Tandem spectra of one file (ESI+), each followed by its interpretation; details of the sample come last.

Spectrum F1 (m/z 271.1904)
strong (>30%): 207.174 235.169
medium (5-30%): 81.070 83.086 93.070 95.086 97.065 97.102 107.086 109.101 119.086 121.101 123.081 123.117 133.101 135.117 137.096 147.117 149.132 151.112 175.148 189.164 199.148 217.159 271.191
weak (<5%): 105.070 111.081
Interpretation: Ion C15H27O4+, likely [M+H]+ of C15H26O4; structure open. Retention time: 9.0 min.
Peaks:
271.191 = C15H27O4+ (precursor)
235.169 = C15H23O2+ (loss of 2 H2O)
217.159 = C15H21O+ (loss of 3 H2O)
207.174 = C14H23O+ (loss of CH2O2 + H2O)
199.148 = C15H19+ (loss of H8O4)
189.164 = C14H21+ (loss of CH6O4)
175.148 = C13H19+ (loss of C2H8O4)
151.112 = C10H15O+ (loss of C5H12O3)
149.132 = C11H17+ (loss of C4H10O4)
119.086 = C9H11+ (loss of C6H16O4)
111.081 = C7H11O+ (loss of C8H16O3)
109.101 = C8H13+ (loss of C7H14O4)
107.086 = C8H11+ (loss of C7H16O4)
105.070 = C8H9+ (loss of C7H18O4)
97.102 = C7H13+ (loss of C8H14O4)
97.065 = C6H9O+ (loss of C9H18O3)
95.086 = C7H11+ (loss of C8H16O4)
93.070 = C7H9+ (loss of C8H18O4)
83.086 = C6H11+ (loss of C9H16O4)
81.070 = C6H9+ (loss of C9H18O4)

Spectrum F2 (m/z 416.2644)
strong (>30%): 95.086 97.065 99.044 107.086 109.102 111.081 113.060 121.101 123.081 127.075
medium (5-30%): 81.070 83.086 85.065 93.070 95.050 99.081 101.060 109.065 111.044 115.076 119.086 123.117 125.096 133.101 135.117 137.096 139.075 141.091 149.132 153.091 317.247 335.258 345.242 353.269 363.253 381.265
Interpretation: Ion C21H38NO7+, likely [M+NH4]+ of C21H34O7; structure open. Retention time: 9.5 min.
Peaks:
153.091 = C9H13O2+
149.132 = C11H17+
141.091 = C8H13O2+
127.075 = C7H11O2+
119.086 = C9H11+
115.076 = C6H11O2+
113.060 = C6H9O2+
111.081 = C7H11O+
111.044 = C6H7O2+
109.102 = C8H13+
109.065 = C7H9O+
107.086 = C8H11+
101.060 = C5H9O2+
99.081 = C6H11O+
99.044 = C5H7O2+
97.065 = C6H9O+
95.086 = C7H11+
95.050 = C6H7O+
93.070 = C7H9+
85.065 = C5H9O+
83.086 = C6H11+
81.070 = C6H9+

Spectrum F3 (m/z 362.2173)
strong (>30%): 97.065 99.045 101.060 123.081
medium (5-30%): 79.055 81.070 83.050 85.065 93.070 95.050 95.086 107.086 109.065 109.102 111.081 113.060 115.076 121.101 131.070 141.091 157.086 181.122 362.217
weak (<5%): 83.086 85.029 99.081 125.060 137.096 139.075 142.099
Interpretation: Ion C17H32NO7+, likely [M+NH4]+ of C17H28O7; structure open. Retention time: 9.1 min.
Peaks:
362.217 = C17H32NO7+ (precursor)
181.122 = C11H17O2+ (loss of C6H15NO5)
157.086 = C8H13O3+
141.091 = C8H13O2+
131.070 = C6H11O3+
125.060 = C7H9O2+
115.076 = C6H11O2+
113.060 = C6H9O2+
111.081 = C7H11O+
109.102 = C8H13+
109.065 = C7H9O+
107.086 = C8H11+
101.060 = C5H9O2+
99.081 = C6H11O+
99.045 = C5H7O2+
97.065 = C6H9O+
95.086 = C7H11+
95.050 = C6H7O+
93.070 = C7H9+
85.065 = C5H9O+
85.029 = C4H5O2+
83.086 = C6H11+
83.050 = C5H7O+
81.070 = C6H9+
79.055 = C6H7+

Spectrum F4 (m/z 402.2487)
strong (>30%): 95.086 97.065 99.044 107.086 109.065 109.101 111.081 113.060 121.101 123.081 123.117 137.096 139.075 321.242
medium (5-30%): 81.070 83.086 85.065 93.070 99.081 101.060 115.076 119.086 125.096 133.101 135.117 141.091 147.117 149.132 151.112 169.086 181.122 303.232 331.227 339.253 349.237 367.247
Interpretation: Best ion formula, uncertain: C20H36NO7+. Retention time: 9.1 min.
Peaks:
181.122 = C11H17O2+
169.086 = C9H13O3+
151.112 = C10H15O+
149.132 = C11H17+
141.091 = C8H13O2+
119.086 = C9H11+
115.076 = C6H11O2+
113.060 = C6H9O2+
111.081 = C7H11O+
109.101 = C8H13+
109.065 = C7H9O+
107.086 = C8H11+
101.060 = C5H9O2+
99.081 = C6H11O+
99.044 = C5H7O2+
97.065 = C6H9O+
95.086 = C7H11+
93.070 = C7H9+
85.065 = C5H9O+
83.086 = C6H11+
81.070 = C6H9+

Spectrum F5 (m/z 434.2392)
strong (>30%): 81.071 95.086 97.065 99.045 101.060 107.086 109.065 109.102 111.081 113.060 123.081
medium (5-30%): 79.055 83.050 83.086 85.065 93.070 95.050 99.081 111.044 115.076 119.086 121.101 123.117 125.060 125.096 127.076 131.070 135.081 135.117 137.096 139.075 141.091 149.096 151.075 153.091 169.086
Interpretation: Best ion formula, uncertain: C20H36NO9+. Retention time: 9.6 min.
Peaks:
169.086 = C9H13O3+
153.091 = C9H13O2+
151.075 = C9H11O2+
149.096 = C10H13O+
141.091 = C8H13O2+
135.081 = C9H11O+
131.070 = C6H11O3+
127.076 = C7H11O2+
125.060 = C7H9O2+
119.086 = C9H11+
115.076 = C6H11O2+
113.060 = C6H9O2+
111.081 = C7H11O+
111.044 = C6H7O2+
109.102 = C8H13+
109.065 = C7H9O+
107.086 = C8H11+
101.060 = C5H9O2+
99.081 = C6H11O+
99.045 = C5H7O2+
97.065 = C6H9O+
95.086 = C7H11+
95.050 = C6H7O+
93.070 = C7H9+
85.065 = C5H9O+
83.086 = C6H11+
83.050 = C5H7O+
81.071 = C6H9+
79.055 = C6H7+

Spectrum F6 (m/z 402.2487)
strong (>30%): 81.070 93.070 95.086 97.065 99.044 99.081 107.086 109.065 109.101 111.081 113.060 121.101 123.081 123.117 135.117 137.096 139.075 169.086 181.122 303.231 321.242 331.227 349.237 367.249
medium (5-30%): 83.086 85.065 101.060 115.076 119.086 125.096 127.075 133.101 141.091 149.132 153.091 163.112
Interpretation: Best ion formula, uncertain: C20H36NO7+. This scan alone may not settle the call. Retention time: 9.2 min.
Peaks:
181.122 = C11H17O2+
169.086 = C9H13O3+
163.112 = C11H15O+
153.091 = C9H13O2+
149.132 = C11H17+
141.091 = C8H13O2+
127.075 = C7H11O2+
119.086 = C9H11+
115.076 = C6H11O2+
113.060 = C6H9O2+
111.081 = C7H11O+
109.101 = C8H13+
109.065 = C7H9O+
107.086 = C8H11+
101.060 = C5H9O2+
99.081 = C6H11O+
99.044 = C5H7O2+
97.065 = C6H9O+
95.086 = C7H11+
93.070 = C7H9+
85.065 = C5H9O+
83.086 = C6H11+
81.070 = C6H9+

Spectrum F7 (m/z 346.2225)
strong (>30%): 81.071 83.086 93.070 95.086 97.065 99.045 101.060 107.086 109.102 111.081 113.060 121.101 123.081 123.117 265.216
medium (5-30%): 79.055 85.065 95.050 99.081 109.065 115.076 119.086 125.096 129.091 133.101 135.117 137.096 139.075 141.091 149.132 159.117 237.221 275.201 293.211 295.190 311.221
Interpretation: Ion C17H32NO6+, likely [M+NH4]+ of C17H28O6; structure open. Retention time: 9.4 min.
Peaks:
237.221 = C16H29O+ (loss of CH3NO5)
159.117 = C12H15+ (loss of C5H17NO6)
149.132 = C11H17+ (loss of C6H15NO6)
141.091 = C8H13O2+
129.091 = C7H13O2+
119.086 = C9H11+
115.076 = C6H11O2+
113.060 = C6H9O2+
111.081 = C7H11O+
109.102 = C8H13+
109.065 = C7H9O+
107.086 = C8H11+
101.060 = C5H9O2+
99.081 = C6H11O+
99.045 = C5H7O2+
97.065 = C6H9O+
95.086 = C7H11+
95.050 = C6H7O+
93.070 = C7H9+
85.065 = C5H9O+
83.086 = C6H11+
81.071 = C6H9+
79.055 = C6H7+

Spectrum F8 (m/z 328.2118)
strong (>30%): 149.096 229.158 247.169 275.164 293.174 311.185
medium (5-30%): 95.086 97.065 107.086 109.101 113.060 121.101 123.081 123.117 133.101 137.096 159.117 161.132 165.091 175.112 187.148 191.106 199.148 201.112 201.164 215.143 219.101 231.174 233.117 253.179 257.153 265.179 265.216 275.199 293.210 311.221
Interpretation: Ion C17H30NO5+, likely [M+NH4]+ of C17H26O5; structure open. Retention time: 9.0 min.

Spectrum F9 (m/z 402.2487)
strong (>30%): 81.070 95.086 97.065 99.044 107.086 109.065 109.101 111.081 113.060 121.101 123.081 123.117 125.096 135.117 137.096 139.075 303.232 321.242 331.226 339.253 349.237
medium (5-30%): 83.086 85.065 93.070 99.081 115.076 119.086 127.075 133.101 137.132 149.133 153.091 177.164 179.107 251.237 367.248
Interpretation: Best ion formula, uncertain: C20H36NO7+. This scan alone may not settle the call. Retention time: 9.3 min.
Peaks:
251.237 = C17H31O+ (loss of C3H5NO6)
179.107 = C11H15O2+
177.164 = C13H21+
153.091 = C9H13O2+
149.133 = C11H17+
137.132 = C10H17+
127.075 = C7H11O2+
119.086 = C9H11+
115.076 = C6H11O2+
113.060 = C6H9O2+
111.081 = C7H11O+
109.101 = C8H13+
109.065 = C7H9O+
107.086 = C8H11+
99.081 = C6H11O+
99.044 = C5H7O2+
97.065 = C6H9O+
95.086 = C7H11+
93.070 = C7H9+
85.065 = C5H9O+
83.086 = C6H11+
81.070 = C6H9+

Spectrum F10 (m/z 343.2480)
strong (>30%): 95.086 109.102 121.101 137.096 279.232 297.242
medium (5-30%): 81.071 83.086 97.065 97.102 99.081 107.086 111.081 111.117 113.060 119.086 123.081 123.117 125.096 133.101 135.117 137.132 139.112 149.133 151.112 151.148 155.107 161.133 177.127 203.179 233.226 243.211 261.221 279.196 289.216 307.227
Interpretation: Ion C19H35O5+, likely [M+H]+ of C19H34O5; structure open. Retention time: 9.5 min.
Peaks:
307.227 = C19H31O3+ (loss of 2 H2O)
297.242 = C18H33O3+ (loss of CH2O2)
289.216 = C19H29O2+ (loss of 3 H2O)
279.196 = C17H27O3+ (loss of C2H8O2)
261.221 = C18H29O+ (loss of CH6O4)
243.211 = C18H27+ (loss of CH8O5)
233.226 = C17H29+ (loss of C2H6O5)
177.127 = C12H17O+ (loss of C7H18O4)
161.133 = C12H17+ (loss of C7H18O5)
155.107 = C9H15O2+ (loss of C10H20O3)
151.148 = C11H19+ (loss of C8H16O5)
151.112 = C10H15O+ (loss of C9H20O4)
149.133 = C11H17+ (loss of C8H18O5)
139.112 = C9H15O+
137.132 = C10H17+
119.086 = C9H11+
113.060 = C6H9O2+
111.117 = C8H15+
111.081 = C7H11O+
109.102 = C8H13+
107.086 = C8H11+
99.081 = C6H11O+
97.102 = C7H13+
97.065 = C6H9O+
95.086 = C7H11+
83.086 = C6H11+
81.071 = C6H9+

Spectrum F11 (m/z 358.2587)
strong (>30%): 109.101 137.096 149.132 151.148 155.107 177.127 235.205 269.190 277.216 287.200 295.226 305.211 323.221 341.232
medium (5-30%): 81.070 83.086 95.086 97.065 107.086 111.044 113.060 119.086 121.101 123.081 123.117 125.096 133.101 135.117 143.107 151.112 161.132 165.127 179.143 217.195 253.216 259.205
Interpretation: Ion C19H36NO5+, likely [M+NH4]+ of C19H32O5; structure open. Retention time: 9.2 min.
Peaks:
269.190 = C19H25O+ (loss of H11NO4)
259.205 = C18H27O+ (loss of CH9NO4)
253.216 = C16H29O2+ (loss of C3H7NO3)
235.205 = C16H27O+ (loss of C3H9NO4)
217.195 = C16H25+ (loss of C3H11NO5)
179.143 = C12H19O+ (loss of C7H17NO4)
177.127 = C12H17O+ (loss of C7H19NO4)
165.127 = C11H17O+ (loss of C8H19NO4)
161.132 = C12H17+ (loss of C7H19NO5)
155.107 = C9H15O2+
151.148 = C11H19+
151.112 = C10H15O+
149.132 = C11H17+
143.107 = C8H15O2+
119.086 = C9H11+
113.060 = C6H9O2+
111.044 = C6H7O2+
109.101 = C8H13+
107.086 = C8H11+
97.065 = C6H9O+
95.086 = C7H11+
83.086 = C6H11+
81.070 = C6H9+

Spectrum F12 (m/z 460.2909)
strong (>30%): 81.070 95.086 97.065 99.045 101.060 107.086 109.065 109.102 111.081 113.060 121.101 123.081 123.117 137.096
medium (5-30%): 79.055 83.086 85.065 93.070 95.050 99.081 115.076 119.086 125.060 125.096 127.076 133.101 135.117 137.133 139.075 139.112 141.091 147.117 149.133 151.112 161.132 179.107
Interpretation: Ion C23H42NO8+, likely [M+NH4]+ of C23H38O8; structure open. Retention time: 9.8 min.
Peaks:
179.107 = C11H15O2+
161.132 = C12H17+
151.112 = C10H15O+
149.133 = C11H17+
141.091 = C8H13O2+
139.112 = C9H15O+
137.133 = C10H17+
127.076 = C7H11O2+
125.060 = C7H9O2+
119.086 = C9H11+
115.076 = C6H11O2+
113.060 = C6H9O2+
111.081 = C7H11O+
109.102 = C8H13+
109.065 = C7H9O+
107.086 = C8H11+
101.060 = C5H9O2+
99.081 = C6H11O+
99.045 = C5H7O2+
97.065 = C6H9O+
95.086 = C7H11+
95.050 = C6H7O+
93.070 = C7H9+
85.065 = C5H9O+
83.086 = C6H11+
81.070 = C6H9+
79.055 = C6H7+

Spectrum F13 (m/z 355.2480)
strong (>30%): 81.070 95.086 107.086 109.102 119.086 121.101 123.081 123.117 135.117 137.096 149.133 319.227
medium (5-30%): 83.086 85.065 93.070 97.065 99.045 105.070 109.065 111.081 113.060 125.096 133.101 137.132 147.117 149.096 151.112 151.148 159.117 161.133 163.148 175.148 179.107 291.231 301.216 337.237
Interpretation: Ion C20H35O5+, likely [M+H]+ of C20H34O5; structure open. Retention time: 9.6 min.
Peaks:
179.107 = C11H15O2+ (loss of C9H20O3)
175.148 = C13H19+ (loss of C7H16O5)
163.148 = C12H19+ (loss of C8H16O5)
161.133 = C12H17+ (loss of C8H18O5)
159.117 = C12H15+ (loss of C8H20O5)
151.148 = C11H19+
151.112 = C10H15O+
149.133 = C11H17+
149.096 = C10H13O+
137.132 = C10H17+
119.086 = C9H11+
113.060 = C6H9O2+
111.081 = C7H11O+
109.102 = C8H13+
109.065 = C7H9O+
107.086 = C8H11+
105.070 = C8H9+
99.045 = C5H7O2+
97.065 = C6H9O+
95.086 = C7H11+
93.070 = C7H9+
85.065 = C5H9O+
83.086 = C6H11+
81.070 = C6H9+

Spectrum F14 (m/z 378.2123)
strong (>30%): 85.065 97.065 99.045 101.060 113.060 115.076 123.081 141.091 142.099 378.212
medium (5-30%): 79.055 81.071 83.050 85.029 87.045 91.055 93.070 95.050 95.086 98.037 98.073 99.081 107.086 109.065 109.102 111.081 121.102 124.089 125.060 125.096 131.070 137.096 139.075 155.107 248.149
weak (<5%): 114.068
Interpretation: Best ion formula, uncertain: C17H32NO8+. This scan alone may not settle the call. Retention time: 9.9 min.
Peaks:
378.212 = C17H32NO8+ (precursor)
248.149 = C11H22NO5+ (loss of C6H10O3)
155.107 = C9H15O2+
141.091 = C8H13O2+
131.070 = C6H11O3+
125.060 = C7H9O2+
115.076 = C6H11O2+
113.060 = C6H9O2+
111.081 = C7H11O+
109.102 = C8H13+
109.065 = C7H9O+
107.086 = C8H11+
101.060 = C5H9O2+
99.081 = C6H11O+
99.045 = C5H7O2+
97.065 = C6H9O+
95.086 = C7H11+
95.050 = C6H7O+
93.070 = C7H9+
91.055 = C7H7+
87.045 = C4H7O2+
85.065 = C5H9O+
85.029 = C4H5O2+
83.050 = C5H7O+
81.071 = C6H9+
79.055 = C6H7+

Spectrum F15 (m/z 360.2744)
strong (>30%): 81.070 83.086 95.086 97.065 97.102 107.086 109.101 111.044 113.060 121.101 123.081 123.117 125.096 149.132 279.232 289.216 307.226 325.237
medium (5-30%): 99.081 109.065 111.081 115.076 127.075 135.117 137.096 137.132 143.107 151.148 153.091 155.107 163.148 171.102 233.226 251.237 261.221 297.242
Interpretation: Ion C19H38NO5+, likely [M+NH4]+ of C19H34O5; structure open. Retention time: 9.6 min.
Structure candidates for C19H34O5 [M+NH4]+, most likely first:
0.14 2,2,14,14-tetramethyl-8-oxopentadecanedioic acid, CC(C)(CCCCCC(=O)CCCCCC(C)(C)C(=O)O)C(=O)O
0.05 2-oxononadecanedioic acid, O=C(O)CCCCCCCCCCCCCCCCC(=O)C(=O)O
0.05 14-formyloxy-2,2,14-trimethyl-8-oxopentadecanoic acid, CC(C)(CCCCCC(=O)CCCCCC(C)(C)C(=O)O)OC=O
0.04 O=C(O)CCCCCCCCCCCCC(=O)CCCCC(=O)O (in silico)
0.72 none of these
Peaks:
261.221 = C18H29O+ (loss of CH9NO4)
251.237 = C17H31O+ (loss of C2H7NO4)
233.226 = C17H29+ (loss of C2H9NO5)
171.102 = C9H15O3+ (loss of C10H23NO2)
163.148 = C12H19+ (loss of C7H19NO5)
155.107 = C9H15O2+
153.091 = C9H13O2+
151.148 = C11H19+
149.132 = C11H17+
143.107 = C8H15O2+
137.132 = C10H17+
127.075 = C7H11O2+
115.076 = C6H11O2+
113.060 = C6H9O2+
111.081 = C7H11O+
111.044 = C6H7O2+
109.101 = C8H13+
109.065 = C7H9O+
107.086 = C8H11+
99.081 = C6H11O+
97.102 = C7H13+
97.065 = C6H9O+
95.086 = C7H11+
83.086 = C6H11+
81.070 = C6H9+

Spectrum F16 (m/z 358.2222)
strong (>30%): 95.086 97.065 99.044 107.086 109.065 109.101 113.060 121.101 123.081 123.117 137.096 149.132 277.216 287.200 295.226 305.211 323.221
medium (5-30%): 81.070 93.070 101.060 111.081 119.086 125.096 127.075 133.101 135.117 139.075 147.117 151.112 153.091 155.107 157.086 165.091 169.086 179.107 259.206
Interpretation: Ion C18H32NO6+, likely [M+NH4]+ of C18H28O6; structure open. Retention time: 9.0 min.
Peaks:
179.107 = C11H15O2+ (loss of C7H17NO4)
169.086 = C9H13O3+ (loss of C9H19NO3)
165.091 = C10H13O2+ (loss of C8H19NO4)
157.086 = C8H13O3+
155.107 = C9H15O2+
153.091 = C9H13O2+
151.112 = C10H15O+
149.132 = C11H17+
127.075 = C7H11O2+
119.086 = C9H11+
113.060 = C6H9O2+
111.081 = C7H11O+
109.101 = C8H13+
109.065 = C7H9O+
107.086 = C8H11+
101.060 = C5H9O2+
99.044 = C5H7O2+
97.065 = C6H9O+
95.086 = C7H11+
93.070 = C7H9+
81.070 = C6H9+

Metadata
Source given for the study: environmental samples
MS platform: Q Exactive
Preparation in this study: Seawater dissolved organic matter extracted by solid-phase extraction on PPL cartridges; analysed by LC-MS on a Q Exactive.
Material: seawater dissolved organic matter
Extract: solid-phase extraction, PPL cartridge
Setting: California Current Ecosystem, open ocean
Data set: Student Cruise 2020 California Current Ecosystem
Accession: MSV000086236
